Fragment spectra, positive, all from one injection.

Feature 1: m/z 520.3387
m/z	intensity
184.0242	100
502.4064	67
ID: Best ion formula, uncertain: C26H51NO7P+. A better scan would help confirm this. Retention time: 4896 s. Collision energy 35.

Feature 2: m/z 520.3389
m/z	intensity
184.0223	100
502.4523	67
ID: Best ion formula, uncertain: C26H51NO7P+. A better scan would help confirm this. Retention time: 4910 s. Collision energy 35.

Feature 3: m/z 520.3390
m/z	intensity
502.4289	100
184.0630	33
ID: Best ion formula, uncertain: C26H51NO7P+. A better scan would help confirm this. Some main peaks are unassigned, so the spectrum may be mixed. Retention time: 4968 s. Collision energy 35.

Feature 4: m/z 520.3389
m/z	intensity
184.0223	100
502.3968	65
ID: Best ion formula, uncertain: C26H51NO7P+. A better scan would help confirm this. Retention time: 4916 s. Collision energy 35.

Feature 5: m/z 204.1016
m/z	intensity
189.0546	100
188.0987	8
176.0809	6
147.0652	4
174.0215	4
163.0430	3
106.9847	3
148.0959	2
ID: Best ion formula, uncertain: C12H14NO2+. Some main peaks are unassigned, so the spectrum may be mixed. Retention time: 4912 s. Collision energy 35.

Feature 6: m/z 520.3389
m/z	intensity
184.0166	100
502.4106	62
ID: Best ion formula, uncertain: C26H51NO7P+. Estimated probability 0.58. Retention time: 4918 s. Collision energy 35.
Fragment ions: m/z 184.0166 C7H7NO3P+

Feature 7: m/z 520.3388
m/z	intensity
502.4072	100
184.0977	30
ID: Best ion formula, uncertain: C26H51NO7P+. A better scan would help confirm this. Some main peaks are unassigned, so the spectrum may be mixed. Retention time: 4976 s. Collision energy 35.

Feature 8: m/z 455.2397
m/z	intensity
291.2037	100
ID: Best ion formula, uncertain: C23H31N6O4+. Retention time: 4956 s. Collision energy 35.

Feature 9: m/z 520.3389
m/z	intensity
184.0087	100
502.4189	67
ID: Best ion formula, uncertain: C26H51NO7P+. A better scan would help confirm this. Retention time: 4913 s. Collision energy 35.

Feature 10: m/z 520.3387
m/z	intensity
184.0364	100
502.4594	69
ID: C26H51NO7P+; most likely C26H50NO7P as [M+H]+. No structure assigned. Class: Glycerophospholipids. A better scan would help confirm this. Estimated probability 0.73. Retention time: 4898 s. Collision energy 35.
Fragment ions: m/z 184.0364 C4H11NO5P+

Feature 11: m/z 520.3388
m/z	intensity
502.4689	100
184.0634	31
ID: Best ion formula, uncertain: C26H51NO7P+. A better scan would help confirm this. Some main peaks are unassigned, so the spectrum may be mixed. Retention time: 4975 s. Collision energy 35.

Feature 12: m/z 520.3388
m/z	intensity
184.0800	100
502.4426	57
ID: Best ion formula, uncertain: C26H51NO7P+. A better scan would help confirm this. Retention time: 4907 s. Collision energy 35.

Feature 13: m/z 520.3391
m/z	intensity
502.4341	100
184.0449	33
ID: Best ion formula, uncertain: C26H51NO7P+. Some main peaks are unassigned, so the spectrum may be mixed. Retention time: 4970 s. Collision energy 35.

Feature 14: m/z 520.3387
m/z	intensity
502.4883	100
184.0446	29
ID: Best ion formula, uncertain: C26H51NO7P+. Some main peaks are unassigned, so the spectrum may be mixed. Retention time: 4978 s. Collision energy 35.

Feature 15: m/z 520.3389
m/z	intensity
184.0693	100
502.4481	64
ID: Best ion formula, uncertain: C26H51NO7P+. Retention time: 4905 s. Collision energy 35.

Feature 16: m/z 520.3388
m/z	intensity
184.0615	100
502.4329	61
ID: Best ion formula, uncertain: C26H51NO7P+. A better scan would help confirm this. Estimated probability 0.71. Retention time: 4902 s. Collision energy 35.
Fragment ions: m/z 184.0615 C8H10NO4+

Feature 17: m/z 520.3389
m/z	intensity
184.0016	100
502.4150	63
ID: Best ion formula, uncertain: C26H51NO7P+. A better scan would help confirm this. Retention time: 4912 s. Collision energy 35.

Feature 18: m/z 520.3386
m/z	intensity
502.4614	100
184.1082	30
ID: Best ion formula, uncertain: C26H51NO7P+. A better scan would help confirm this. Some main peaks are unassigned, so the spectrum may be mixed. Retention time: 4981 s. Collision energy 35.

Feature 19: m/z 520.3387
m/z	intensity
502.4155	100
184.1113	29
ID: Best ion formula, uncertain: C26H51NO7P+. A better scan would help confirm this. Some main peaks are unassigned, so the spectrum may be mixed. Retention time: 4982 s. Collision energy 35.

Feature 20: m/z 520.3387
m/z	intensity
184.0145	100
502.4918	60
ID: Best ion formula, uncertain: C26H51NO7P+. A better scan would help confirm this. Retention time: 4901 s. Collision energy 35.

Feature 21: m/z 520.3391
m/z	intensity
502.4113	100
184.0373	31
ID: Best ion formula, uncertain: C26H51NO7P+. A better scan would help confirm this. Some main peaks are unassigned, so the spectrum may be mixed. Retention time: 4969 s. Collision energy 35.

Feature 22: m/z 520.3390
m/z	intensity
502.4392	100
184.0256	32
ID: Best ion formula, uncertain: C26H51NO7P+. A better scan would help confirm this. Some main peaks are unassigned, so the spectrum may be mixed. Retention time: 4972 s. Collision energy 35.

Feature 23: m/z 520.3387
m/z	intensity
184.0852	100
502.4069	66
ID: Best ion formula, uncertain: C26H51NO7P+. A better scan would help confirm this. Estimated probability 0.80. Retention time: 4904 s. Collision energy 35.

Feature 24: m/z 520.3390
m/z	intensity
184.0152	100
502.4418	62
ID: Best ion formula, uncertain: C26H51NO7P+. A better scan would help confirm this. Estimated probability 0.71. Retention time: 4915 s. Collision energy 35.
Fragment ions: m/z 184.0152 C7H7NO3P+

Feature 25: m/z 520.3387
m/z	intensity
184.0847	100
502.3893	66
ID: Best ion formula, uncertain: C26H51NO7P+. A better scan would help confirm this. Retention time: 4899 s. Collision energy 35.

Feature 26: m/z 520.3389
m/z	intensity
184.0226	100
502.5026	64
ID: Best ion formula, uncertain: C26H51NO7P+. A better scan would help confirm this. Retention time: 4909 s. Collision energy 35.

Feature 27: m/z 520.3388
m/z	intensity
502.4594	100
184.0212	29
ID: Best ion formula, uncertain: C26H51NO7P+. A better scan would help confirm this. Some main peaks are unassigned, so the spectrum may be mixed. Retention time: 4984 s. Collision energy 35.

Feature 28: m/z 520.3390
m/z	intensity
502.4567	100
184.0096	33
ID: Best ion formula, uncertain: C26H51NO7P+. A better scan would help confirm this. Some main peaks are unassigned, so the spectrum may be mixed. Retention time: 4973 s. Collision energy 35.

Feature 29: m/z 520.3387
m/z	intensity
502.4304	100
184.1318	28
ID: Best ion formula, uncertain: C26H51NO7P+. A better scan would help confirm this. Some main peaks are unassigned, so the spectrum may be mixed. Retention time: 4979 s. Collision energy 35.

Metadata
Listed for the study as a whole: Petroselinum crispum, blank sample
Acquired on: LTQ-FT (Thermo Fisher Scientific)
Sample: tissue: shoot; cultivar: Paramount; organism: Petroselinum crispum
Study: LC-MS analysis of parsley
